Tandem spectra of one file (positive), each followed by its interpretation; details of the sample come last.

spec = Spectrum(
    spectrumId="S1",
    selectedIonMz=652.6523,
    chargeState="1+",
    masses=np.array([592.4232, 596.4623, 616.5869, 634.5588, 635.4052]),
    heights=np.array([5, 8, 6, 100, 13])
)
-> Best ion formula, uncertain: C42H84NO3+. What was isolated is the M+2 isotope of that ion. RT = 25.5 min

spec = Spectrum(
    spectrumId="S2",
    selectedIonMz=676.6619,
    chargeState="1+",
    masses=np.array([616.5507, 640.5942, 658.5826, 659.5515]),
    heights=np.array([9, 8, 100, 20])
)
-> Reads as inorganic or metal-containing ion. Estimated probability 0.65. RT = 25.4 min

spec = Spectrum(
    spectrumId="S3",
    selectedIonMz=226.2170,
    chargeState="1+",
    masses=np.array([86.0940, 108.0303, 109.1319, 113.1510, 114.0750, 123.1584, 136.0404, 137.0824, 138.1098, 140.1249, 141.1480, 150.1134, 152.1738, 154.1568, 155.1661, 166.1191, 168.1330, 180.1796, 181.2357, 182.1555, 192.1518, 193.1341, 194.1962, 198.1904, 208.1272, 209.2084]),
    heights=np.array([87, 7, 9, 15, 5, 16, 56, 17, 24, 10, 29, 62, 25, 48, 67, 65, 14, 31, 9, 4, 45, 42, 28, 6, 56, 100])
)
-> Best ion formula, uncertain: C14H28NO+. This ion alone may not settle the call. Some main peaks are unassigned, so the spectrum may be mixed. RT = 25.4 min

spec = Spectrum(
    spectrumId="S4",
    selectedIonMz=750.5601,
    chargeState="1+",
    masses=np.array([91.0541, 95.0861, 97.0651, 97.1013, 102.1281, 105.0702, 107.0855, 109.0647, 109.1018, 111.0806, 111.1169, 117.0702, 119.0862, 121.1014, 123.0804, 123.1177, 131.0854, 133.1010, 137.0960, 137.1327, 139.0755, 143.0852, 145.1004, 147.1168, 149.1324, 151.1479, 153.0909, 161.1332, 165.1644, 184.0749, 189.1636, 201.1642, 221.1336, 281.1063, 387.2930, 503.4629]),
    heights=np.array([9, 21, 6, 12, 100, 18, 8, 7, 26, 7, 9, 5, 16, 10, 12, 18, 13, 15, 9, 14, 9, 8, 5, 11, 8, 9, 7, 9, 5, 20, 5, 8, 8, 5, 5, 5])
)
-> By mass alone: 165.1644 C12H21+, 161.1332 C12H17+, 149.1324 C11H17+, 147.1168 C11H15+, 137.1327 C10H17+, 131.0854 C10H11+, 123.1177 C9H15+, 121.1014 C9H13+, 119.0862 C9H11+, 117.0702 C9H9+, 111.1169 C8H15+, 111.0806 C7H11O+, 109.1018 C8H13+, 107.0855 C8H11+, 105.0702 C8H9+, 102.1281 C6H16N+, 97.1013 C7H13+, 97.0651 C6H9O+, 95.0861 C7H11+, 91.0541 C7H7+. Formula: undetermined. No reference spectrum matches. RT = 25.3 min

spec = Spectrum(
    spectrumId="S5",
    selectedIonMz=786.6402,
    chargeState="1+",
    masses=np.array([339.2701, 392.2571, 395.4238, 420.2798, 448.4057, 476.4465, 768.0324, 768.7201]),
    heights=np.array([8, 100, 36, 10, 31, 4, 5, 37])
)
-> Tentatively the lipid PE O-40:2 (C45H88NO7P, [M+H]+). A better scan would help confirm this. Estimated probability 0.57. RT = 25.1 min.
Annotated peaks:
  476.4465 C31H58NO2+
  420.2798 C25H41O3P+•
  392.2571 C19H39NO5P+
  339.2701 C24H35O+

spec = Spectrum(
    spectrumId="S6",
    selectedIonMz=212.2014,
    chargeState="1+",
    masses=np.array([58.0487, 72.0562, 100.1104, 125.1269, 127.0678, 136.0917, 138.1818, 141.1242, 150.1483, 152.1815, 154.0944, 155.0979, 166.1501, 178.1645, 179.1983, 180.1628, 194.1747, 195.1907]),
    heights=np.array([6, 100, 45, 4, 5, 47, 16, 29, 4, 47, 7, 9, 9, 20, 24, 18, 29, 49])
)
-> Best ion formula, uncertain: C13H26NO+. Some main peaks are unassigned, so the spectrum may be mixed. RT = 25.1 min

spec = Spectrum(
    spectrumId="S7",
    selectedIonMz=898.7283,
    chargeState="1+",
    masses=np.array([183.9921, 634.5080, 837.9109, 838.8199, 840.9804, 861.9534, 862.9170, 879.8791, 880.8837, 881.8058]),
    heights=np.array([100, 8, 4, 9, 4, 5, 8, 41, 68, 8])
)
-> Best ion formula, uncertain: C52H101NO8P+. A better scan would help confirm this. RT = 25.1 min

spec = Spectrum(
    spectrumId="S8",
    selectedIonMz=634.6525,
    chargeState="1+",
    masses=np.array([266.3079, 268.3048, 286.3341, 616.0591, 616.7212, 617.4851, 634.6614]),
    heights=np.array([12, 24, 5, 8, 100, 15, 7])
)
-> Ion formula C42H84NO2+; adduct and structure open. A better scan would help confirm this. Some main peaks are unassigned, so the spectrum may be mixed. RT = 25.4 min

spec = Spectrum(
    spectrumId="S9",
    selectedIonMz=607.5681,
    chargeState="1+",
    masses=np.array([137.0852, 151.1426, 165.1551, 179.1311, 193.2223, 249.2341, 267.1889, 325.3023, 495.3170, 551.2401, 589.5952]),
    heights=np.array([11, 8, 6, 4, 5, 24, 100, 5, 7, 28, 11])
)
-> Ion formula C39H75O4+; adduct and structure open. A better scan would help confirm this. Some main peaks are unassigned, so the spectrum may be mixed. RT = 25.2 min

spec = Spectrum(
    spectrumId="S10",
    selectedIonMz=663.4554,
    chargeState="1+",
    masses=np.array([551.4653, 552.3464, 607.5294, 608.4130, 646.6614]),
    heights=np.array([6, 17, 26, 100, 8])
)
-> Ion formula C42H64O4P+; adduct and structure open. A better scan would help confirm this. RT = 25.1 min

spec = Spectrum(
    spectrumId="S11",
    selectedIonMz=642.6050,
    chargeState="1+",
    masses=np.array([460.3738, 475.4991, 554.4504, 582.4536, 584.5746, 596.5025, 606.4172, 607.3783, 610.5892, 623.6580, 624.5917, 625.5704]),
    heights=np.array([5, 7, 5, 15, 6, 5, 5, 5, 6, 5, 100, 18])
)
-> Best ion formula, uncertain: C39H80NO5+. RT = 25.2 min

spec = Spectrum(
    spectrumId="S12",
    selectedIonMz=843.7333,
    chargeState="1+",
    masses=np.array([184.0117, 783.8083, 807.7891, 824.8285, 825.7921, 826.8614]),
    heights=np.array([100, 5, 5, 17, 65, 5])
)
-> Best ion formula, uncertain: C49H100N2O6P+. A better scan would help confirm this. RT = 25.3 min

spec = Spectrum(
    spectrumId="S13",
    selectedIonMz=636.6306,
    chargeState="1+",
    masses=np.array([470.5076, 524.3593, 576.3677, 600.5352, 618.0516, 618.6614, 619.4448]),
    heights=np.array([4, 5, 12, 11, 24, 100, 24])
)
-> Best ion formula, uncertain: C41H82NO3+. A better scan would help confirm this. Some main peaks are unassigned, so the spectrum may be mixed. RT = 25.1 min

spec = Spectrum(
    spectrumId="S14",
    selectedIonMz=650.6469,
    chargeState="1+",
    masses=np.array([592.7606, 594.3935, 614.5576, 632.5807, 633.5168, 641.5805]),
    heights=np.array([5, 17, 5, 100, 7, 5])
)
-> Best ion formula, uncertain: C42H84NO3+. A better scan would help confirm this. Some main peaks are unassigned, so the spectrum may be mixed. RT = 25.5 min

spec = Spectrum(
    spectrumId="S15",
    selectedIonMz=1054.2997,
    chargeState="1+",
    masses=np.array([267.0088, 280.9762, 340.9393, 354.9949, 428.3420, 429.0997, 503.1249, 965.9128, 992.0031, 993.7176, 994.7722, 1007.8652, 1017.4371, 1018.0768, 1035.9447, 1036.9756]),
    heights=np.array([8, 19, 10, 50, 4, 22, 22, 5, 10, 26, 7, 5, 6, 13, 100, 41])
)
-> Reads as siloxane background ion. A better scan would help confirm this. Estimated probability 0.93. RT = 25.3 min

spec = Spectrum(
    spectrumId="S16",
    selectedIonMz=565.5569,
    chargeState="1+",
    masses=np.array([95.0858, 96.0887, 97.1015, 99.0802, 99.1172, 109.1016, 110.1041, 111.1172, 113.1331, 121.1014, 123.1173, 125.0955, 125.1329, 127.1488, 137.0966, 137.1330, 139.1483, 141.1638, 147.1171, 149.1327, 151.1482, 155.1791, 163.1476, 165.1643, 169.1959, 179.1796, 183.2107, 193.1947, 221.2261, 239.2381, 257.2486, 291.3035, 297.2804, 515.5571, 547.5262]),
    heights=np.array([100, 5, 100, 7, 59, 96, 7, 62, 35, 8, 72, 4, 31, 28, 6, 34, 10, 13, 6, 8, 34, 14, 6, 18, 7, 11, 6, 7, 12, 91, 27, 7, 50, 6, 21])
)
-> Best ion formula, uncertain: C37H73O3+. This ion alone may not settle the call. Estimated probability 0.68. RT = 25.3 min.
Annotated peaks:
  297.2804 C19H37O2+
  257.2486 C16H33O2+
  239.2381 C16H31O+
  183.2107 C13H27+
  179.1796 C13H23+
  169.1959 C12H25+
  165.1643 C12H21+
  155.1791 C11H23+
  151.1482 C11H19+
  149.1327 C11H17+
  147.1171 C11H15+
  141.1638 C10H21+
  139.1483 C10H19+
  137.1330 C10H17+
  137.0966 C9H13O+
  127.1488 C9H19+
  125.1329 C9H17+
  123.1173 C9H15+
  121.1014 C9H13+
  113.1331 C8H17+
  111.1172 C8H15+
  109.1016 C8H13+
  99.1172 C7H15+
  99.0802 C6H11O+
  97.1015 C7H13+
  95.0858 C7H11+

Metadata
Species: Homo sapiens
Mass spectrometer: LTQ Orbitrap Velos
Treatment: SARS-CoV-2 infection (USA-WA1/2020)
Time: 24 h
Material: cells
Strain: HEK293T-ACE2
Dataset: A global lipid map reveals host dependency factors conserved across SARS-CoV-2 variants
